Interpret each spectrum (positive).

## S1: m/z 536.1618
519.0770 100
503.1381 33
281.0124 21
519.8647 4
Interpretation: Reads as siloxane background ion. A better scan would help confirm this. It comes off at 27.4 min.

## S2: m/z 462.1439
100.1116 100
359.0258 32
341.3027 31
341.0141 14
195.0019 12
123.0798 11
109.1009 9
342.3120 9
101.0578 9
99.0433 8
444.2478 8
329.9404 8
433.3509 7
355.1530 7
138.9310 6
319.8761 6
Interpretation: Reads as siloxane background ion. A better scan would help confirm this. It comes off at 27.4 min.

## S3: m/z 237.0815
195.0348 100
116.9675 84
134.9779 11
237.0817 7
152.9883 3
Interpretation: Likely calcium adduct ion: CaC8H21O3S+. It comes off at 27.5 min.

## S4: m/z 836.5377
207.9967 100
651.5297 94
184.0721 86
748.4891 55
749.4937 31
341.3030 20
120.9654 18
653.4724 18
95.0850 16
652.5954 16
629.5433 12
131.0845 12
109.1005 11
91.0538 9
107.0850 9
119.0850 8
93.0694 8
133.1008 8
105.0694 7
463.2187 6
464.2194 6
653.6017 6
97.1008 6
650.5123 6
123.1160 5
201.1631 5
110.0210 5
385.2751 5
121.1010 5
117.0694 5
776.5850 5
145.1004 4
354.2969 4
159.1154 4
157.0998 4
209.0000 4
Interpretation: Tentatively the lipid PS 40:6 (C46H78NO10P, [M+H]+). It comes off at 27.5 min.
Assigned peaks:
m/z 91.0538 C7H7+
m/z 93.0694 C7H9+
m/z 95.0850 C7H11+
m/z 97.1008 C7H13+
m/z 105.0694 C8H9+
m/z 107.0850 C8H11+
m/z 109.1005 C8H13+
m/z 117.0694 C9H9+
m/z 119.0850 C9H11+
m/z 121.1010 C9H13+
m/z 123.1160 C9H15+
m/z 131.0845 C10H11+
m/z 133.1008 C10H13+
m/z 145.1004 C11H13+
m/z 157.0998 C12H13+
m/z 159.1154 C12H15+
m/z 184.0721 C5H15NO4P+
m/z 201.1631 C15H21+
m/z 341.3030 C21H41O3+
m/z 354.2969 C21H40NO3+
m/z 464.2194 C24H35NO6P+
m/z 650.5123 C42H68NO4+
m/z 748.4891 C42H71NO8P+ (loss of C4H8O2)

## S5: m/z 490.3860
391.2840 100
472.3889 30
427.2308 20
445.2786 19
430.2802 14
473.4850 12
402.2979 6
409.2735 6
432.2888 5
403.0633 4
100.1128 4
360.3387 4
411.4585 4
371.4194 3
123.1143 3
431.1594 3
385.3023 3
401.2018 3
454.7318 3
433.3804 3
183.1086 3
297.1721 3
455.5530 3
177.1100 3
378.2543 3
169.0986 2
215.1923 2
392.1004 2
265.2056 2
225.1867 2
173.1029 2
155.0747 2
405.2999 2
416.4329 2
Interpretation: Ion formula probably C30H52NO4+. It comes off at 27.6 min.
Assigned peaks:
m/z 391.2840 C24H39O4+ (loss of C6H13N)
m/z 402.2979 C25H40NO3+ (loss of C5H12O)
Structure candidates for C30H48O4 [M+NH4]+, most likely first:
11% Hederagenin, CC1(C)CCC2(C(=O)O)CCC3(C)C(=CCC4C5(C)CCC(O)C(C)(CO)C5CCC43C)C2C1
5% Corosolic acid, CC1CCC2(C(=O)O)CCC3(C)C(=CCC4C5(C)CC(O)C(O)C(C)(C)C5CCC43C)C2C1C
4% Maslinic acid, CC1(C)CCC2(C(=O)O)CCC3(C)C(=CCC4C5(C)CC(O)C(O)C(C)(C)C5CCC43C)C2C1
80% not listed

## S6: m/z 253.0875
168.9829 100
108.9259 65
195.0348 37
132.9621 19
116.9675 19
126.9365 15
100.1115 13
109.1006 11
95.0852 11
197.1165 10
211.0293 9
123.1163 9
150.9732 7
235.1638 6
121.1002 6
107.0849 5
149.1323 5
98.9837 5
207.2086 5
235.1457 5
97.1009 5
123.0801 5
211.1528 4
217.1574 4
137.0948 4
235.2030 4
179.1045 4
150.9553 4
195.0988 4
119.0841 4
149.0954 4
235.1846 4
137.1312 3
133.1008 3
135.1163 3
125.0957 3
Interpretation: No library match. No confident formula. Small ions: 149.1323 C11H17+, 123.1163 C9H15+, 121.1002 C9H13+, 109.1006 C8H13+, 107.0849 C8H11+, 95.0852 C7H11+. It comes off at 27.8 min.

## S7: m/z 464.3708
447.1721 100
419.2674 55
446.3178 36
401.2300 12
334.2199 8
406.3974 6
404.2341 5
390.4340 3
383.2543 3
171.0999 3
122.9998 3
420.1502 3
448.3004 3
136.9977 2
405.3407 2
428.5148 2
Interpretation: Ion formula probably C28H50NO4+. A better scan would help confirm this. Some main peaks are unassigned, so the spectrum may be mixed. It comes off at 27.9 min.

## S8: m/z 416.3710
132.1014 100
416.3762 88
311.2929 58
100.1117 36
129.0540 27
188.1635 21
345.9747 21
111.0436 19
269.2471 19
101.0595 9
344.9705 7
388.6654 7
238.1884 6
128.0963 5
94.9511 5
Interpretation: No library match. Candidate ion formulas, none certain: C24H50NO4+ (73% of fragment height). If C24H50NO4+: fragment formulas: 311.2929 C20H39O2+, 269.2471 C17H33O2+, 188.1635 C10H22NO2+, 129.0540 C6H9O3+, 111.0436 C6H7O2+, 101.0595 C5H9O2+. It comes off at 28.3 min.

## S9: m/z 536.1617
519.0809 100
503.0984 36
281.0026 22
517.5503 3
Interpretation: Reads as siloxane background ion. A better scan would help confirm this. It comes off at 28.5 min.

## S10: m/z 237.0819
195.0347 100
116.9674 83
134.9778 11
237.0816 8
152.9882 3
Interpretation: Likely calcium adduct ion: CaC8H21O3S+. It comes off at 28.6 min.

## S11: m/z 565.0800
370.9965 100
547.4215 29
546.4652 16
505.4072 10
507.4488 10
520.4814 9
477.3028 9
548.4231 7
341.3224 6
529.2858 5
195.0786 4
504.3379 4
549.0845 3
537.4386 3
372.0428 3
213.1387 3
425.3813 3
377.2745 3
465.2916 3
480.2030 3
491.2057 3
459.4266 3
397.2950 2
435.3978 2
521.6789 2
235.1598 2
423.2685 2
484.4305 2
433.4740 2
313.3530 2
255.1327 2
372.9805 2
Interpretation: Ion formula probably C16H27N2O16P2+. It comes off at 28.9 min.

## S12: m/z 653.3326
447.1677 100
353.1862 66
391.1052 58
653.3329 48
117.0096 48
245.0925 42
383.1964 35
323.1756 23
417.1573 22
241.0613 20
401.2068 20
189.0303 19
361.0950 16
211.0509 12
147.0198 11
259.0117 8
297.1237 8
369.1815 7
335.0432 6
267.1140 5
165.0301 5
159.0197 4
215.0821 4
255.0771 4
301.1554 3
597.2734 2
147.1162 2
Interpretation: Ion formula probably C34H55O8P2+. It comes off at 28.9 min.
Assigned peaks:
m/z 147.0198 C5H8O3P+
m/z 165.0301 C5H10O4P+
m/z 189.0303 C7H10O4P+
m/z 211.0509 C10H12O3P+
m/z 241.0613 C11H14O4P+
m/z 245.0925 C11H18O4P+
m/z 259.0117 C6H13O7P2+
m/z 267.1140 C14H20O3P+
m/z 297.1237 C15H22O4P+
m/z 323.1756 C18H28O3P+
m/z 335.0432 C12H17O7P2+
m/z 353.1862 C19H30O4P+
m/z 361.0950 C15H23O6P2+
m/z 369.1815 C19H30O5P+
m/z 383.1964 C20H32O5P+
m/z 391.1052 C16H25O7P2+
m/z 417.1573 C19H31O6P2+
m/z 447.1677 C20H33O7P2+
m/z 653.3329 C34H55O8P2+ precursor

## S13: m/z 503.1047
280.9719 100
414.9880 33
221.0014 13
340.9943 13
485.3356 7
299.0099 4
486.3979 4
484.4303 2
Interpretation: Reads as siloxane background ion. A better scan would help confirm this. It comes off at 29.2 min.

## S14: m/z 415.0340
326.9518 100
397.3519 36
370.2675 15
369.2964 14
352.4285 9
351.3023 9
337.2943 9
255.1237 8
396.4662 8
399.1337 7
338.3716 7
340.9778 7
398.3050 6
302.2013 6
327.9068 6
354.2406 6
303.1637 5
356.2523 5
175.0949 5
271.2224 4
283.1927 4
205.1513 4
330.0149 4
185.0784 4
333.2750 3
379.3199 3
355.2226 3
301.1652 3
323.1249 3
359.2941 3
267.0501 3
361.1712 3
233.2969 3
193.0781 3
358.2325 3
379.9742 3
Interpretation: Reads as inorganic or metal-containing ion. A better scan would help confirm this. It comes off at 29.3 min.

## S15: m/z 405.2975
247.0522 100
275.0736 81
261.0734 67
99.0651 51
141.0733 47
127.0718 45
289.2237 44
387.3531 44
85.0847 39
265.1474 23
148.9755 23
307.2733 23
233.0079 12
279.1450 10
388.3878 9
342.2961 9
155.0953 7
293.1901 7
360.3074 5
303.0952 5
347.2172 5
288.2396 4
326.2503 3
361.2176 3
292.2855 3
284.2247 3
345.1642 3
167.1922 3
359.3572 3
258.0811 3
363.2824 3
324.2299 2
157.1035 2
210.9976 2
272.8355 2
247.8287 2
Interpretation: Ion formula probably C25H41O4+. A better scan would help confirm this. Some main peaks are unassigned, so the spectrum may be mixed. It comes off at 29.4 min.

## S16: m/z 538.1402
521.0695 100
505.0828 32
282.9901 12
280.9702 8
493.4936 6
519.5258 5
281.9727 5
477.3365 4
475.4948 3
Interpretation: Reads as siloxane background ion. A better scan would help confirm this. It comes off at 29.4 min.

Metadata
Source: Mus musculus
MS platform: LTQ Orbitrap Velos
This injection: method: lipidomics LC-MS/MS positive mode, LTQ Orbitrap Velos; material: lung; time: 7 days
Title: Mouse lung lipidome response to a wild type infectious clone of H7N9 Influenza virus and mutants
